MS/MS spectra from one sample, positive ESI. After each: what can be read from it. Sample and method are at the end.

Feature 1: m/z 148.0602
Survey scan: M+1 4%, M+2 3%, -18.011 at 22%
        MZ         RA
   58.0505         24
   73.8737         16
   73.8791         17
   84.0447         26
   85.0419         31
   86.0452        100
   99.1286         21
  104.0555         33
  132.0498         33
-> Ion C5H10NO4+, likely [M+H]+ of C5H9NO4; structure open. Some main peaks are unassigned, so the spectrum may be mixed. tR 11.4 min. Collision energy 40.

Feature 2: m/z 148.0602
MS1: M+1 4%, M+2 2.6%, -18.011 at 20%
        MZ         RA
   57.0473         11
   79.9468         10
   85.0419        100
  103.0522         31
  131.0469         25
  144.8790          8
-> Best ion formula, uncertain: C5H10NO4+. Some main peaks are unassigned, so the spectrum may be mixed. tR 11.4 min. Collision energy 40.

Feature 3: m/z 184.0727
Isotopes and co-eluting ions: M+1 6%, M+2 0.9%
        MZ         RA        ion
   53.9936          4
   60.0815         19 C3H10N+ protonated trimethylamine
   71.0737         26
   86.0970        100  C5H12N+
   88.1036         14
   98.9844         11   H4O4P+
  100.9889         41
  102.0858          4
  116.8514          3
  126.0034          7
  127.0043         54
-> [M]+ of C5H15NO4P, probably Phosphocholine, C[N+](C)(C)CCOP(=O)([O-])O. Likely class: Organonitrogen compounds. tR 11.5 min. Collision energy 40.
Ranked candidates for C5H14NO4P [M]+: 0.84 Phosphocholine, C[N+](C)(C)CCOP(=O)([O-])O; 0.16 none of these

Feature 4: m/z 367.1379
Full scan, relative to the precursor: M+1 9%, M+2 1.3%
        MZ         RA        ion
   52.9077          4
   60.0814          6  C3H10N+
   61.0847          4
   71.0735          7
   72.0772          7
   75.9822          4
   86.0968         25  C5H12N+
   87.1003         23
   98.9847         19   H4O4P+
  104.1074         57 C5H14NO+
  105.1108         55
  125.0000         38 C2H6O4P+
  140.9701          5
  155.8028          5
  184.0733        100 C5H15NO4P+
  185.0767         91
  336.3344          4
-> Best ion formula, uncertain: C10H29N2O8P2+. tR 11.5 min. Collision energy 40.

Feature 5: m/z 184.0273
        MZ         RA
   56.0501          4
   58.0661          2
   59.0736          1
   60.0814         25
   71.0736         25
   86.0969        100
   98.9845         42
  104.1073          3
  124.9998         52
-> Formula: undetermined. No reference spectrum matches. The spectrum may be mixed. tR 11.5 min. Collision energy 40.

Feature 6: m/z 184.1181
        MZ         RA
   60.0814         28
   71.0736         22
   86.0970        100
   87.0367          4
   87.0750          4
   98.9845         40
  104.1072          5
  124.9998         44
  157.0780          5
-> Formula: undetermined. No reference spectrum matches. The spectrum may be mixed. tR 11.7 min. Collision energy 40.

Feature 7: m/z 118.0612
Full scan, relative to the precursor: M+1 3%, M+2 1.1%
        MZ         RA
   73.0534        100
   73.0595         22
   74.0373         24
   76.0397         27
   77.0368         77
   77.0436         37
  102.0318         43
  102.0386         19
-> Composition C3H8N3O2+; not identified further. A better scan would help confirm this. Some main peaks are unassigned, so the spectrum may be mixed. tR 11.8 min. Collision energy 40.

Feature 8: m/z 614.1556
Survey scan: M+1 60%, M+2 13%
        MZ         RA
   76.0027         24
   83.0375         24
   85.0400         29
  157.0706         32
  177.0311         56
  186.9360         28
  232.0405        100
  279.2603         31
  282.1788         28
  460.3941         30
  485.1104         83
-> Formula: undetermined. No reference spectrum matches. tR 14.1 min. Collision energy 40.

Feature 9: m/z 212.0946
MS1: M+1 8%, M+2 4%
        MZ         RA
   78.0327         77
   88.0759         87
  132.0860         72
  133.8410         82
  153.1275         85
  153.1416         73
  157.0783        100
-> Composition C7H18NO4S+; not identified further. A better scan would help confirm this. Some main peaks are unassigned, so the spectrum may be mixed. tR 14.2 min. Collision energy 40.

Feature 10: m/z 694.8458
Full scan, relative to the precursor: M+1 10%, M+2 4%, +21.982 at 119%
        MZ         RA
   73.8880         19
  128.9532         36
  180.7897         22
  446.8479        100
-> Reads as inorganic or metal-containing ion. tR 24.2 min. Collision energy 40.

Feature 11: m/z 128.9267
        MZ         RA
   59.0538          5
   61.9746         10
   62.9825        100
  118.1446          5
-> Reads as inorganic or metal-containing ion. The spectrum may be mixed. tR 24.2 min. Collision energy 40.

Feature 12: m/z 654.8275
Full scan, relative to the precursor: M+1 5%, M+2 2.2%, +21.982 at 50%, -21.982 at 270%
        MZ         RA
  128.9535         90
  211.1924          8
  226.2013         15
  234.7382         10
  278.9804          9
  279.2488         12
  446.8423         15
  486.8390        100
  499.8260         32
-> Reads as inorganic or metal-containing ion. tR 24.3 min. Collision energy 40.

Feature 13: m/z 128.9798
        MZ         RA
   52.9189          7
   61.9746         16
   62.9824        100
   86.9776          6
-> Reads as inorganic or metal-containing ion. The spectrum may be mixed. tR 24.3 min. Collision energy 40.

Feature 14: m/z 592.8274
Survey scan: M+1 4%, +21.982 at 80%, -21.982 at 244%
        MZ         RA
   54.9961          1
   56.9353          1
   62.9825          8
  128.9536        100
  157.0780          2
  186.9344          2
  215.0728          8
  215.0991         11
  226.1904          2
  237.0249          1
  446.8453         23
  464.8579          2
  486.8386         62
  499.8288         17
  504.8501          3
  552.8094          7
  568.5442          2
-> Reads as inorganic or metal-containing ion. tR 24.3 min. Collision energy 40.

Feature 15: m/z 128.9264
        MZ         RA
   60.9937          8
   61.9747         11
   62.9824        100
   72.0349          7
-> Reads as inorganic or metal-containing ion. The spectrum may be mixed. tR 24.5 min. Collision energy 40.

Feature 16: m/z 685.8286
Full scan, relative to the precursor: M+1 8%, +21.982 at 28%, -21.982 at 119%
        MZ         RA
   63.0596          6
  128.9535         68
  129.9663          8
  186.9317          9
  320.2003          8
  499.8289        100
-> Reads as inorganic or metal-containing ion. tR 24.5 min. Collision energy 40.

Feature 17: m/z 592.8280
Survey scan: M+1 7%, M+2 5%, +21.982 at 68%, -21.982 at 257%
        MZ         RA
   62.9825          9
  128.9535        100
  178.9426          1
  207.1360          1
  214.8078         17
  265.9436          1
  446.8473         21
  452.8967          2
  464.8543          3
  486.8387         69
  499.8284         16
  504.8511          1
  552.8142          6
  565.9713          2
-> Reads as inorganic or metal-containing ion. tR 24.6 min. Collision energy 40.

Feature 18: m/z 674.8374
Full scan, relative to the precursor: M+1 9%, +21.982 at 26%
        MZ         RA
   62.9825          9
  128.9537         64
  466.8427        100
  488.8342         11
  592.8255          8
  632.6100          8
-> Reads as inorganic or metal-containing ion. tR 24.6 min. Collision energy 40.

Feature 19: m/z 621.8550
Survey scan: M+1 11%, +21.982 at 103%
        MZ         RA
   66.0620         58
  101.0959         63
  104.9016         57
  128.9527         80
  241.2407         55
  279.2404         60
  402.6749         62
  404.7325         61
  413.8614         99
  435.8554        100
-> Reads as inorganic or metal-containing ion. tR 24.7 min. Collision energy 40.

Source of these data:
Acquired on: Thermo Q Exactive Orbitrap
Study design: Cell culture medium (DMEM with 10% fetal bovine serum) was treated with or without hydrogen peroxide to find catabolic products of tryptophan. The metabolomes of treated and untreated medium were compared by untargeted LC-MS.
Sample: run type: medium control; material: DMEM with 10% fetal bovine serum; chromatography: HILIC; SeQuant ZIC-pHILIC 5um polymer, 150x2.1mm; group: DON
Title: Identifying a tryptophan derivative in hydrogen peroxide-treated cell culture medium
Repository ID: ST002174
